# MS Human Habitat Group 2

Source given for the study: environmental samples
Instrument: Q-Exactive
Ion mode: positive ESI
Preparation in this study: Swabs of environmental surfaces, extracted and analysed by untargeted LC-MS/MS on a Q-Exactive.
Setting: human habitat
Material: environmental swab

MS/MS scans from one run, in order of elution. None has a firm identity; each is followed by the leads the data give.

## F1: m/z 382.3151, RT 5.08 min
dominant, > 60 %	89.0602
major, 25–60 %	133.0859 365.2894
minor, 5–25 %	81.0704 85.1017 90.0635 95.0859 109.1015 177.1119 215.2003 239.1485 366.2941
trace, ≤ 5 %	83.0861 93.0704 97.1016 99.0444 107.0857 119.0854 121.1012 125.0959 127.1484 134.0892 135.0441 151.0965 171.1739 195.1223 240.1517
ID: Neutral losses: NH3 to 365.2894. Main product ions: 365.2894 C19H41O6+, 133.0859 C6H13O3+, 89.0602 C4H9O2+. [M+NH4]+ of C19H40O6; a weak lead is 3,6,9,12,15-Pentaoxatetracosan-1-ol, CCCCCCCCCOCCOCCOCCOCCOCCO or something close to it. Likely class: Organooxygen compounds.
Ranked candidates for C19H40O6 [M+NH4]+: 3,6,9,12,15-Pentaoxatetracosan-1-ol, CCCCCCCCCOCCOCCOCCOCCOCCO: 0.32; not listed: 0.68

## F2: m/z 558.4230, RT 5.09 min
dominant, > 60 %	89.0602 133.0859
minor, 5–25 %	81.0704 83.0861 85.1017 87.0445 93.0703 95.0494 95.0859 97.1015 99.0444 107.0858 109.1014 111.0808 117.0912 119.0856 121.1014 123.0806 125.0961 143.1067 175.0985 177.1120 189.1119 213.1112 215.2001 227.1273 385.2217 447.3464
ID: [M+NH4]+ of C27H56O10; best candidate, uncertain: CCCCCCCCCOCCOCCOCCOCCOCCOCCOCCOCCOCCO. Likely class: Organooxygen compounds. This scan alone may not settle the call.
Ranked candidates for C27H56O10 [M+NH4]+: CCCCCCCCCOCCOCCOCCOCCOCCOCCOCCOCCOCCO: 0.56; not listed: 0.44

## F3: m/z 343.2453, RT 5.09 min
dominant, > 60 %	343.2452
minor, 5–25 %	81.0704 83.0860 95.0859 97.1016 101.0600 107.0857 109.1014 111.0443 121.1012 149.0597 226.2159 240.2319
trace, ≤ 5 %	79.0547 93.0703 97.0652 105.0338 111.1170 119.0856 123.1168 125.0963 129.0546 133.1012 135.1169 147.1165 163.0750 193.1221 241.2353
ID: Small ions: 121.1012 C9H13+, 109.1014 C8H13+, 107.0857 C8H11+, 101.0600 C5H9O2+, 97.1016 C7H13+, 95.0859 C7H11+, 83.0860 C6H11+, 81.0704 C6H9+. No formula scored well. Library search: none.

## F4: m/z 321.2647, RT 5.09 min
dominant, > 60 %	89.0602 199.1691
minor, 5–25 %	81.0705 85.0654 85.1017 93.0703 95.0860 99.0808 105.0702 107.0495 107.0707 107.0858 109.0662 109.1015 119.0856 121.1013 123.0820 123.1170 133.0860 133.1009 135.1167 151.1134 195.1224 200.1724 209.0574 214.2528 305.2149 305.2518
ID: C17H37O5+; most likely C17H36O5 as [M+H]+. No structure assigned. Likely class: Organooxygen compounds. This scan alone may not settle the call.
Ranked candidates for C17H36O5 [M+H]+: 2-[2-[2-(2-nonoxyethoxy)ethoxy]ethoxy]ethanol, CCCCCCCCCOCCOCCOCCOCCO: 0.40; 2-[2-[2-[2-(7-methyloctoxy)ethoxy]ethoxy]ethoxy]ethanol, CC(C)CCCCCCOCCOCCOCCOCCO: 0.03; 2-[2-[2-[2-(2-methyloctoxy)ethoxy]ethoxy]ethoxy]ethanol, CCCCCCC(C)COCCOCCOCCOCCO: 0.03; 2-[2-[2-[2-(3-methyloctoxy)ethoxy]ethoxy]ethoxy]ethanol, CCCCCC(C)CCOCCOCCOCCOCCO: 0.03; 2-[2-[2-[2-(6-methyloctoxy)ethoxy]ethoxy]ethoxy]ethanol, CCC(C)CCCCCOCCOCCOCCOCCO: 0.03; not listed: 0.48

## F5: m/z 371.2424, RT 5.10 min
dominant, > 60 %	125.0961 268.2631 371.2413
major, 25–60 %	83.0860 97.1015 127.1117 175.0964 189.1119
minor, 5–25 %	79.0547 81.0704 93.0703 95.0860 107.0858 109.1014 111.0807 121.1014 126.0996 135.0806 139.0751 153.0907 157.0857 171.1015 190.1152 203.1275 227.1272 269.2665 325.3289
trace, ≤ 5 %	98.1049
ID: Assigned ions: 189.1119 C9H17O4+, 97.1015 C7H13+. C20H35O6+; most likely C20H34O6 as [M+H]+. No structure assigned.

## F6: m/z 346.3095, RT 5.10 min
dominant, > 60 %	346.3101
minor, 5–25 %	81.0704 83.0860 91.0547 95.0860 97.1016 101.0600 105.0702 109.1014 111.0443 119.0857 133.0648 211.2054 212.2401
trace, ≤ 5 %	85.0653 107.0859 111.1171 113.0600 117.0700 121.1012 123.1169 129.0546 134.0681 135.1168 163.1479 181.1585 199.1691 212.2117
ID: Best ion formula, uncertain: C23H40NO+.

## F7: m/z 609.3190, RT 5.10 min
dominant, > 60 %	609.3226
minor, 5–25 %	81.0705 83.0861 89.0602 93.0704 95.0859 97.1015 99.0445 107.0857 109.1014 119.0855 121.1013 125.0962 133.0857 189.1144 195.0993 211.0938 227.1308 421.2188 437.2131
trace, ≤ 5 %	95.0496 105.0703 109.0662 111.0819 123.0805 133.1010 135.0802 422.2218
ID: Small ions: 121.1013 C9H13+, 109.1014 C8H13+, 107.0857 C8H11+, 97.1015 C7H13+, 95.0859 C7H11+, 93.0704 C7H9+, 89.0602 C4H9O2+, 81.0705 C6H9+. No formula scored well. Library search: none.

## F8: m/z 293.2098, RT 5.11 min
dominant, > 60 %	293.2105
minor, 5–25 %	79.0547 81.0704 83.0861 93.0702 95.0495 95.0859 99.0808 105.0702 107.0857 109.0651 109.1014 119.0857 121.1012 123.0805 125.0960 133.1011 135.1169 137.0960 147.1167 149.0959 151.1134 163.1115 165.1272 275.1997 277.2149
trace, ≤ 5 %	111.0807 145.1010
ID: Neutral losses: H2O to 275.1997. Composition C18H29O3+; not identified further. Likely class: Fatty Acyls.

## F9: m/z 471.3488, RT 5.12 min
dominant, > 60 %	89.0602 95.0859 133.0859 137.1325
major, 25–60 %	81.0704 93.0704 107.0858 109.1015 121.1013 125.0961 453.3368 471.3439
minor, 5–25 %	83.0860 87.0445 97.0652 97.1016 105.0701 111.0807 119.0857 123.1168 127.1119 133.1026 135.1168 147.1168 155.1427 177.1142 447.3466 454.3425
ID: C30H47O4+; most likely C30H46O4 as [M+H]+. No structure assigned.

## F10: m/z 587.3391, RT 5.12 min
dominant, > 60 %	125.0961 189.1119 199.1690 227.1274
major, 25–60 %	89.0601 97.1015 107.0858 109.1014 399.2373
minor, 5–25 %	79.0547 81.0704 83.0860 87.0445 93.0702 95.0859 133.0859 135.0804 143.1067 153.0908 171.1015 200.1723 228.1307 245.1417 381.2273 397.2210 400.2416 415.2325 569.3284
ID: Neutral losses: H2O to 569.3284. Best ion formula, uncertain: C30H51O11+. This ion alone may not settle the call.

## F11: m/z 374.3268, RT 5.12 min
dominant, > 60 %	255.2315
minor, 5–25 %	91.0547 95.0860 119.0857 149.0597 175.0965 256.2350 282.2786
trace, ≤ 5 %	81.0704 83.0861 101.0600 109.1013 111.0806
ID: [M]+ of C21H44NO4; a weak lead is bis(2-hydroxyethyl)-methyl-(2-tetradecanoyloxyethyl)azanium, CCCCCCCCCCCCCC(=O)OCC[N+](C)(CCO)CCO or something close to it.
Ranked candidates for C21H44NO4 [M]+: bis(2-hydroxyethyl)-methyl-(2-tetradecanoyloxyethyl)azanium, CCCCCCCCCCCCCC(=O)OCC[N+](C)(CCO)CCO: 0.66; not listed: 0.34

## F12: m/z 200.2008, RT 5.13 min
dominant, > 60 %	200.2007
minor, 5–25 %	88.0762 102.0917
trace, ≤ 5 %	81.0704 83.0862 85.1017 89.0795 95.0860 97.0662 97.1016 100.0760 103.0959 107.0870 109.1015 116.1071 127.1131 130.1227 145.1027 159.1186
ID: Fragment formulas: 116.1071 C6H14NO+, 102.0917 C5H12NO+, 88.0762 C4H10NO+, 83.0862 C6H11+. [M+H]+ of C12H25NO; probably Dodecanamide, CCCCCCCCCCCC(N)=O or a near isomer.
Ranked candidates for C12H25NO [M+H]+: Dodecanamide, CCCCCCCCCCCC(N)=O: 0.74; not listed: 0.26

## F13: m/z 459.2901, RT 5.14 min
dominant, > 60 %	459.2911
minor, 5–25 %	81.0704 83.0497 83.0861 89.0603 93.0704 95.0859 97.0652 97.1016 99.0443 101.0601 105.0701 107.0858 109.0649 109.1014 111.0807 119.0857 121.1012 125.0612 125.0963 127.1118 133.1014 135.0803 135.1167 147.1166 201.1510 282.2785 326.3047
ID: C22H44NaO8+; most likely C22H44O8 as [M+Na]+. No structure assigned. This ion alone may not settle the call.

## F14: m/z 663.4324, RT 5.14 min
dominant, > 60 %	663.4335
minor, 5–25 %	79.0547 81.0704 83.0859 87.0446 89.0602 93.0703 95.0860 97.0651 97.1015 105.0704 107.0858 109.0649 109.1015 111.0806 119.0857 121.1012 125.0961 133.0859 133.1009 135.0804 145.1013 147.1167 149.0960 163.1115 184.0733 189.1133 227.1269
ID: Ranked ion formulas (unconfirmed): C34H63O12+ (score 0.52, explains 95%). The first would be C34H62O12 as [M+H]+. Assuming C34H63O12+: main product ions: 227.1269 C12H19O4+, 109.1015 C8H13+, 107.0858 C8H11+, 95.0860 C7H11+, 89.0602 C4H9O2+, 81.0704 C6H9+. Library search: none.

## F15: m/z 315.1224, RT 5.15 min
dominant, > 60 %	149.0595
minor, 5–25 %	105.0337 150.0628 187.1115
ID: [M+H]+ of C18H18O5; probably Diethylene glycol dibenzoate, O=C(OCCOCCOC(=O)c1ccccc1)c1ccccc1 or a near isomer.
Ranked candidates for C18H18O5 [M+H]+: Diethylene glycol dibenzoate, O=C(OCCOCCOC(=O)c1ccccc1)c1ccccc1: 0.42; not listed: 0.58

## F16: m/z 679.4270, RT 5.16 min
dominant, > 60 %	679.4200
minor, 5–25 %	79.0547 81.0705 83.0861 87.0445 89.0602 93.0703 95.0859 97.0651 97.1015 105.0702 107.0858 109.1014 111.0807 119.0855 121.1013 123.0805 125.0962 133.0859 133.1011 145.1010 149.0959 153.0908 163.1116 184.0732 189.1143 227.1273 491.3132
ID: Small ions: 121.1013 C9H13+, 109.1014 C8H13+, 107.0858 C8H11+, 97.1015 C7H13+, 95.0859 C7H11+, 93.0703 C7H9+, 89.0602 C4H9O2+, 81.0705 C6H9+. No formula scored well. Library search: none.

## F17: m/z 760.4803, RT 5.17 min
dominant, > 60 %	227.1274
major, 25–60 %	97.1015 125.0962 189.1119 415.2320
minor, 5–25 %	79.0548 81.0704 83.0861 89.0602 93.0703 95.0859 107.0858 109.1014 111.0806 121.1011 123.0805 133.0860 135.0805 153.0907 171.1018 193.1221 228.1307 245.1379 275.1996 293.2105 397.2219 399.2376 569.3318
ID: Best ion formula, uncertain: C39H70NO13+. This scan alone may not settle the call.

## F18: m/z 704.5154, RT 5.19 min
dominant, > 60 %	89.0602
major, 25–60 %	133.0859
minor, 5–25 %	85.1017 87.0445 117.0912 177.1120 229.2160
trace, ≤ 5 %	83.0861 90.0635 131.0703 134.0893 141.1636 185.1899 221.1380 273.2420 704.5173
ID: [M+NH4]+ of C34H70O13; a weak lead is CCCCCCCCCCOCCOCCOCCOCCOCCOCCOCCOCCOCCOCCOCCOCCO or something close to it. Likely class: Organooxygen compounds.
Ranked candidates for C34H70O13 [M+NH4]+: CCCCCCCCCCOCCOCCOCCOCCOCCOCCOCCOCCOCCOCCOCCOCCO: 0.54; not listed: 0.46

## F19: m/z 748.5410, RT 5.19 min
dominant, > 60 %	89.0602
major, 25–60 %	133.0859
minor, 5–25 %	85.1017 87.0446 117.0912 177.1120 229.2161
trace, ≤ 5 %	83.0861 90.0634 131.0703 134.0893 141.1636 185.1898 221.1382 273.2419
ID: [M+NH4]+ of C36H74O14; a weak lead is CCCCCCCCCCOCCOCCOCCOCCOCCOCCOCCOCCOCCOCCOCCOCCOCCO or something close to it. Likely class: Organooxygen compounds.
Ranked candidates for C36H74O14 [M+NH4]+: CCCCCCCCCCOCCOCCOCCOCCOCCOCCOCCOCCOCCOCCOCCOCCOCCO: 0.58; not listed: 0.42
